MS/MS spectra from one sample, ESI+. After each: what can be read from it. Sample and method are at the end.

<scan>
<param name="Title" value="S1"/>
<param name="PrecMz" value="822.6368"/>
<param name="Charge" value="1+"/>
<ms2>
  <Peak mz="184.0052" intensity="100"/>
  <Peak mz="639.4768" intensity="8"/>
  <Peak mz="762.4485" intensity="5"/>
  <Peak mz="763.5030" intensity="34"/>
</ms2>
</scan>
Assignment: Tentative composition C48H89NO7P+. This scan alone may not settle the call. Much of the strong signal is not assigned to this ion. RT 1309 s.

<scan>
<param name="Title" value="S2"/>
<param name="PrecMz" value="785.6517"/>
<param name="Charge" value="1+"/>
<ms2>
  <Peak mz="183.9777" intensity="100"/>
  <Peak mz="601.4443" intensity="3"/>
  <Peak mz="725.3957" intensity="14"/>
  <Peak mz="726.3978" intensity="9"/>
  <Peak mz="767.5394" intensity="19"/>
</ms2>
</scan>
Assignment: Tentative composition C45H90N2O6P+. This scan alone may not settle the call. RT 1315 s.

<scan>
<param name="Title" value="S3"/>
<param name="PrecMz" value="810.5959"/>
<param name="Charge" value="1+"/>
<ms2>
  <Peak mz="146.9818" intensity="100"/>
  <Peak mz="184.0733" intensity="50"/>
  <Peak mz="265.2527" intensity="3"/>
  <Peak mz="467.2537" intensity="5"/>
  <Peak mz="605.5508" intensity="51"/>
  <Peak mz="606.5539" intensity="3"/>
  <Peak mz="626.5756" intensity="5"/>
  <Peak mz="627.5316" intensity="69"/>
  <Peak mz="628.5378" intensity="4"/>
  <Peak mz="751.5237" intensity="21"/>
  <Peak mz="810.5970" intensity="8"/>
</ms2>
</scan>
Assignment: The ion is C44H86NNaO8P+. This scan alone may not settle the call. Estimated probability 0.93. RT 1315 s.
Assigned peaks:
- m/z 810.5970 precursor
- m/z 751.5237 C41H77NaO8P+ (C3H9N lost)
- m/z 605.5508 C39H73O4+
- m/z 467.2537 C23H41NaO6P+
- m/z 146.9818 C2H5NaO4P+

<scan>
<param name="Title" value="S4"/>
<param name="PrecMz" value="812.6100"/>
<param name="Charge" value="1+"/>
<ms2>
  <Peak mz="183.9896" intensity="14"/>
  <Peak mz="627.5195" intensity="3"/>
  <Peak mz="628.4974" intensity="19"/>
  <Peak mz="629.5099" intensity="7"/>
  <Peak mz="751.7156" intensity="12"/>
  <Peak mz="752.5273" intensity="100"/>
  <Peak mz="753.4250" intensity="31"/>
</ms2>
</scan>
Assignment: Tentative composition C46H87NO8P+. This scan alone may not settle the call. Much of the strong signal is not assigned to this ion. RT 1316 s.

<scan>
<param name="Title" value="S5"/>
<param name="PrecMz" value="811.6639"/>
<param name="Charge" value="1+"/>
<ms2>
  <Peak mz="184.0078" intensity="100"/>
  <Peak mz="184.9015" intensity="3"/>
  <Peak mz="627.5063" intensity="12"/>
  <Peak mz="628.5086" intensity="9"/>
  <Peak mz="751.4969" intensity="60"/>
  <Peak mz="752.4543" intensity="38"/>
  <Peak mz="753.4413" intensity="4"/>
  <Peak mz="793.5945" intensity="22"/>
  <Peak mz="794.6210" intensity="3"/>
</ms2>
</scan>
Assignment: Tentative composition C47H92N2O6P+. This scan alone may not settle the call. Much of the strong signal is not assigned to this ion. RT 1324 s.

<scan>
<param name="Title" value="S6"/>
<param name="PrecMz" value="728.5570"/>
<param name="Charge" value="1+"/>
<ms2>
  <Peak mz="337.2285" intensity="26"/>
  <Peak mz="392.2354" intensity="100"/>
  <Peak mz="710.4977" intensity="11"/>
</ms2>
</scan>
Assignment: Tentative composition C41H79NO7P+. Class: Glycerophospholipids. This scan alone may not settle the call. Estimated probability 0.80. RT 1326 s.

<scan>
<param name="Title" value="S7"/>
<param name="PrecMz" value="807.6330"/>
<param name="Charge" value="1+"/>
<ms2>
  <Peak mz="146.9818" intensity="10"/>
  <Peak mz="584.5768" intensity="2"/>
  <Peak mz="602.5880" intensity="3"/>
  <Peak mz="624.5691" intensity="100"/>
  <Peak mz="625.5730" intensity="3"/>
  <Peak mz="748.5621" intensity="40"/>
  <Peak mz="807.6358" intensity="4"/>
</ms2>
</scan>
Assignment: A weak lead: SM 40:2;O2, C45H89N2O6P, [M+Na]+. Estimated probability 0.51. RT 1330 s.
Assigned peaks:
- m/z 807.6358 precursor
- m/z 748.5621 C42H80NNaO6P+ (C3H9N lost)
- m/z 146.9818 C2H5NaO4P+

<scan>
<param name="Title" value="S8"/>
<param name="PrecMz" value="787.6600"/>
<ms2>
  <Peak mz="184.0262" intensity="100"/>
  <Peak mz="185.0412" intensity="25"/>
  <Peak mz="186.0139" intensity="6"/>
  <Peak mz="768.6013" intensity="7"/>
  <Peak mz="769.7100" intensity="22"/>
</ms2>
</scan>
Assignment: Tentative composition C45H90N2O6P+. The selected precursor is its M+2 isotope peak. RT 1339 s.

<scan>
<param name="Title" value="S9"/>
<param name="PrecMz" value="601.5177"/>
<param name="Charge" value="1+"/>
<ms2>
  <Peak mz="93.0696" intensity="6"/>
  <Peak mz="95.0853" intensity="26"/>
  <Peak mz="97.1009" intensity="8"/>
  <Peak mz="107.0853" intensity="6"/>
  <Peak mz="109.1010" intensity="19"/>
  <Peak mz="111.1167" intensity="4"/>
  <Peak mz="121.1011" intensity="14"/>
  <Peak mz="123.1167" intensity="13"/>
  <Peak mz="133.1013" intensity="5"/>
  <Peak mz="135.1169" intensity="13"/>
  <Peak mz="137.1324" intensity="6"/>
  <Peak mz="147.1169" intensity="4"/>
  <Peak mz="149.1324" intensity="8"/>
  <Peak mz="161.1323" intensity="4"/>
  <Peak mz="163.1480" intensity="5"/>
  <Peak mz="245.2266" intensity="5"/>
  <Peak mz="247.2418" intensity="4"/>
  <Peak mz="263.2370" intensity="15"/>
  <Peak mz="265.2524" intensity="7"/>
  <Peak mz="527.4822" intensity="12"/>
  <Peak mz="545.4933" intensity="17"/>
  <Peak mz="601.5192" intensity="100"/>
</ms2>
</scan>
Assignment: Tentative composition C39H69O4+. Estimated probability 0.85. RT 1343 s.
Assigned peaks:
- m/z 601.5192 precursor
- m/z 545.4933 C36H65O3+ (C3H4O lost)
- m/z 527.4822 C36H63O2+ (C3H6O2 lost)
- m/z 265.2524 C18H33O+
- m/z 263.2370 C18H31O+
- m/z 247.2418 C18H31+
- m/z 245.2266 C18H29+
- m/z 163.1480 C12H19+
- m/z 161.1323 C12H17+
- m/z 149.1324 C11H17+
- m/z 147.1169 C11H15+
- m/z 137.1324 C10H17+
- m/z 135.1169 C10H15+
- m/z 133.1013 C10H13+
- m/z 123.1167 C9H15+
- m/z 121.1011 C9H13+
- m/z 111.1167 C8H15+
- m/z 109.1010 C8H13+
- m/z 107.0853 C8H11+
- m/z 97.1009 C7H13+
- m/z 95.0853 C7H11+
- m/z 93.0696 C7H9+

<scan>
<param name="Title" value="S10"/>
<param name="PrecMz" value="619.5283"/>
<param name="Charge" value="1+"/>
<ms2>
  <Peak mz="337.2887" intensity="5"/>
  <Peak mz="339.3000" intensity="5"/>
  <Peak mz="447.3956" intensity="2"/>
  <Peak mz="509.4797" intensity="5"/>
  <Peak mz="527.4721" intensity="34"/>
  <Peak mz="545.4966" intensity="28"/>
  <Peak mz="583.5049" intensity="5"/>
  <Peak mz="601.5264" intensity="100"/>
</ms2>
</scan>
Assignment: The ion is C39H71O5+. This scan alone may not settle the call. RT 1345 s.

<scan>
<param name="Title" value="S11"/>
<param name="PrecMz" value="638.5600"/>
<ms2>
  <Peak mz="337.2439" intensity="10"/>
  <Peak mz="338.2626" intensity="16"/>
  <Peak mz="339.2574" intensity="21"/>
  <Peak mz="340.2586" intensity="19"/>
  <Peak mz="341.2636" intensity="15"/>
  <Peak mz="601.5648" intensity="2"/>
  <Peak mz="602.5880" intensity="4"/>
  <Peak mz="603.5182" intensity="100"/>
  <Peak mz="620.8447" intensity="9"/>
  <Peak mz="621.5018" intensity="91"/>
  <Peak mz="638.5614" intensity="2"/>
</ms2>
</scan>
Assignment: Likely inorganic or metal-containing ion. Estimated probability 0.80. RT 1345 s.

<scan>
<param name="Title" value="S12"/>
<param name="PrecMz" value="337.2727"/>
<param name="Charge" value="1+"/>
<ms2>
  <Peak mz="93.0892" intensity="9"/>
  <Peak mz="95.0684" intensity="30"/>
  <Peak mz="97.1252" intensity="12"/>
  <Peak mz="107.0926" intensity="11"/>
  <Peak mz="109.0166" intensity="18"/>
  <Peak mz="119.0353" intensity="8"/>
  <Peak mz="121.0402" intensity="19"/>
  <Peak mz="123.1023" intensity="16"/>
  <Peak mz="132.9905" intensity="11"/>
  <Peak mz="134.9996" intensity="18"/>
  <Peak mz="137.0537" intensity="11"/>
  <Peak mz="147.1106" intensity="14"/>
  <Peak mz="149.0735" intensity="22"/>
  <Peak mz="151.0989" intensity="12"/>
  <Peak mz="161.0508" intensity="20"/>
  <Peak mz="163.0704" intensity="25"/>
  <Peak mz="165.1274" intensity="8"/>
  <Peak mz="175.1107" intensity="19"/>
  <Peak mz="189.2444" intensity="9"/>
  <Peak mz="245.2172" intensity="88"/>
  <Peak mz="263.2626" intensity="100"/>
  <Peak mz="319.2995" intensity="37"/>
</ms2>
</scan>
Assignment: The ion is C21H37O3+. This scan alone may not settle the call. Much of the strong signal is not assigned to this ion. RT 1346 s.

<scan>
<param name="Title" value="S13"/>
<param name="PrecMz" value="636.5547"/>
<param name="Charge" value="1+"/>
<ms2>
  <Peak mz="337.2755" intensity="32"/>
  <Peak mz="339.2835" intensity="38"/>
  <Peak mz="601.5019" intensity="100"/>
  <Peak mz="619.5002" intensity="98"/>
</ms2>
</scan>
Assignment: Tentative composition C39H74NO5+. This scan alone may not settle the call. Much of the strong signal is not assigned to this ion. RT 1349 s.

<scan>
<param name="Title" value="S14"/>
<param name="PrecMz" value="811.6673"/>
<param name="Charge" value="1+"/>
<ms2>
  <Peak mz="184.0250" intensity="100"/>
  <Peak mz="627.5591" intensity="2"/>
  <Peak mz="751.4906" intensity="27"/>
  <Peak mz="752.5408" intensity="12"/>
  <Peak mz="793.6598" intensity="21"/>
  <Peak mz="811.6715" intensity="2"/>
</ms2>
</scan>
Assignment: A weak lead: SM 42:3;O2, C47H91N2O6P, [M+H]+. This scan alone may not settle the call. Estimated probability 0.67. RT 1350 s.
Assigned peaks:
- m/z 811.6715 precursor
- m/z 793.6598 C47H90N2O5P+ (H2O lost)

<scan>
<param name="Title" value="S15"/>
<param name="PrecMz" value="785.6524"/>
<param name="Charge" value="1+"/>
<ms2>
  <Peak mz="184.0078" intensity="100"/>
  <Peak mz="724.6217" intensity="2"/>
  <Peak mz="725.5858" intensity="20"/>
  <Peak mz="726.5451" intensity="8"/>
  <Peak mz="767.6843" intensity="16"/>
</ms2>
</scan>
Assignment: A weak lead: SM 40:2;O2, C45H89N2O6P, [M+H]+. This scan alone may not settle the call. Estimated probability 0.69. RT 1352 s.
Assigned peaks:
- m/z 725.5858 C43H82O6P+ (C2H8N2 lost)

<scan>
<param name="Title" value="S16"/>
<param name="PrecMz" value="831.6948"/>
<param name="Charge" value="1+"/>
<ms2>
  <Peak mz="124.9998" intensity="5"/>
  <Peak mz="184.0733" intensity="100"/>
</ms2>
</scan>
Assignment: Ion C47H96N2O7P+, likely [M+H]+ of C47H95N2O7P; structure open. Estimated probability 0.83. RT 1352 s.
Assigned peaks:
- m/z 184.0733 C5H15NO4P+
- m/z 124.9998 C2H6O4P+

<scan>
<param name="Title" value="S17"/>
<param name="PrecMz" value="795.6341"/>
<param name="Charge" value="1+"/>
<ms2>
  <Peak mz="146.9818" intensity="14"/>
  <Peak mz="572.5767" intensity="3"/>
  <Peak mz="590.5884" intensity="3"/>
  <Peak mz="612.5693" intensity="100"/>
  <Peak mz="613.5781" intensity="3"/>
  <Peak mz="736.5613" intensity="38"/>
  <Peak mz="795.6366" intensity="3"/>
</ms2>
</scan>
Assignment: Ion C44H89N2NaO6P+, likely [M+Na]+ of C44H89N2O6P; structure open. Class: Sphingolipids. Estimated probability 0.77. RT 1360 s.
Assigned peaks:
- m/z 795.6366 precursor
- m/z 736.5613 C41H80NNaO6P+ (C3H9N lost)
- m/z 146.9818 C2H5NaO4P+

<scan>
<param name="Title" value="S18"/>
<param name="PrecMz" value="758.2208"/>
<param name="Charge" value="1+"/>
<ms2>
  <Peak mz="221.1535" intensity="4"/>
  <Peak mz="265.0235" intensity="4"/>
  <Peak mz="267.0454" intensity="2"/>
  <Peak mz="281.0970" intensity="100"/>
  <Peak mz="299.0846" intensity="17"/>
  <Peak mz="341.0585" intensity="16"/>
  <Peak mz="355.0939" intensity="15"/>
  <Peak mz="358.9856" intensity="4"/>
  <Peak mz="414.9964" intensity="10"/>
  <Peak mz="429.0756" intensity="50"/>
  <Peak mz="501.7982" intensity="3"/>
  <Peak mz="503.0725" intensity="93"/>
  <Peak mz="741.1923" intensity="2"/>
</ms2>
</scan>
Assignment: Likely siloxane background ion. This scan alone may not settle the call. Estimated probability 0.93. RT 1362 s.

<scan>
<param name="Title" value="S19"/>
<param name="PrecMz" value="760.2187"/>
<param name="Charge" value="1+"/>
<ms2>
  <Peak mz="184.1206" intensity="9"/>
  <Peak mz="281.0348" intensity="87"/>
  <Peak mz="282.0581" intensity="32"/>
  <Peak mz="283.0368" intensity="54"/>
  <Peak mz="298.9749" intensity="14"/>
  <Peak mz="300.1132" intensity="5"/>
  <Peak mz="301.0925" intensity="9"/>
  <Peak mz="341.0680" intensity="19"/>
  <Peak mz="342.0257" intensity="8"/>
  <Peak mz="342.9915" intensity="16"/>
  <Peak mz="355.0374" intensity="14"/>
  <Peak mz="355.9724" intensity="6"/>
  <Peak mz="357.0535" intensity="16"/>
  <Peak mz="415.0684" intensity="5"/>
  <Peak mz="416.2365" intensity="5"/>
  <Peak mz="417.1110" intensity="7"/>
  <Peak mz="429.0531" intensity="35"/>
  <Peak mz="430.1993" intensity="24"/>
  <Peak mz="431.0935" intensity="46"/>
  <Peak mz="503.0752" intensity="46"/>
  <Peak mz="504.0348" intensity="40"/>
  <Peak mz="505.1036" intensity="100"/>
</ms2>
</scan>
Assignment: Likely siloxane background ion. This scan alone may not settle the call. Estimated probability 0.93. RT 1362 s.

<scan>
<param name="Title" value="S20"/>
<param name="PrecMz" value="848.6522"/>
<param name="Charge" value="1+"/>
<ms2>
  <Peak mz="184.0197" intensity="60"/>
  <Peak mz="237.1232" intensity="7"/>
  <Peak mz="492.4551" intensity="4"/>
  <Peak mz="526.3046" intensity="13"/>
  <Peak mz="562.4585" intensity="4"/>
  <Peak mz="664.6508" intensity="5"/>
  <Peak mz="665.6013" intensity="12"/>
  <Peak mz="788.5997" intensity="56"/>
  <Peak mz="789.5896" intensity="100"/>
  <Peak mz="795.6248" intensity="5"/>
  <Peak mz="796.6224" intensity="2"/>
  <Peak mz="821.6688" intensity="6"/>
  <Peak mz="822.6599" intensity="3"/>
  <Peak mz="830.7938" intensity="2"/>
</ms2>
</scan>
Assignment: Tentative composition C50H91NO7P+. This scan alone may not settle the call. Much of the strong signal is not assigned to this ion. RT 1365 s.

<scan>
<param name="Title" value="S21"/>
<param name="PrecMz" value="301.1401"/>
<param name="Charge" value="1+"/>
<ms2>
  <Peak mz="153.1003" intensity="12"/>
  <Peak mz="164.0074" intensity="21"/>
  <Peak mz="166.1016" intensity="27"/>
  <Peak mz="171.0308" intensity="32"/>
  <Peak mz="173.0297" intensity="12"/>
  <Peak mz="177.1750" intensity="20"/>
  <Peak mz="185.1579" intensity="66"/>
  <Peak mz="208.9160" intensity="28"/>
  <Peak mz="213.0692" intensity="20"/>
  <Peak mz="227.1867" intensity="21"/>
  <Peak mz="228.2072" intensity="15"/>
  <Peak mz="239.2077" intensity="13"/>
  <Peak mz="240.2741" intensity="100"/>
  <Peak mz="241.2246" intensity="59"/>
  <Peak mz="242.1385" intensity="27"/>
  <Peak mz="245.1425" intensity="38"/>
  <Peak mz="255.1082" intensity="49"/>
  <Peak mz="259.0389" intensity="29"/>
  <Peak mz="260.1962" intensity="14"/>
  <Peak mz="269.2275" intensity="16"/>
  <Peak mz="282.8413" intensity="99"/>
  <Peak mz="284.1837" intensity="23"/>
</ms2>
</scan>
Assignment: Tentative composition C16H22NaO4+. This scan alone may not settle the call. Much of the strong signal is not assigned to this ion. RT 1367 s.

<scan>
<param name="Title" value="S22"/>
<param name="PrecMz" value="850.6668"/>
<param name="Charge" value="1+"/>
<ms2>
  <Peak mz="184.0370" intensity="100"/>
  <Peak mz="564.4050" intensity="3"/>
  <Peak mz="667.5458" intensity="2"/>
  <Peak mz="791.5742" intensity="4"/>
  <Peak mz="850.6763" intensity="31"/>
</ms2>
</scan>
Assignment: A weak lead: PC 42:3, C50H94NO8P, [M+H-H2O]+. This scan alone may not settle the call. Estimated probability 0.66. RT 1369 s.
Assigned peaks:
- m/z 850.6763 precursor
- m/z 184.0370 C4H11NO5P+

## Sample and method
Organism or sample type: Homo sapiens
Instrument: LTQ Velos ETD
Preparation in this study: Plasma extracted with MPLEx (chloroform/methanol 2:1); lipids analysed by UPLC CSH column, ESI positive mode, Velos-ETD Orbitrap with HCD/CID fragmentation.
Method: LC-MS/MS lipidomics, positive mode
Clinical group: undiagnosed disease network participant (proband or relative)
Material: blood plasma
Dataset: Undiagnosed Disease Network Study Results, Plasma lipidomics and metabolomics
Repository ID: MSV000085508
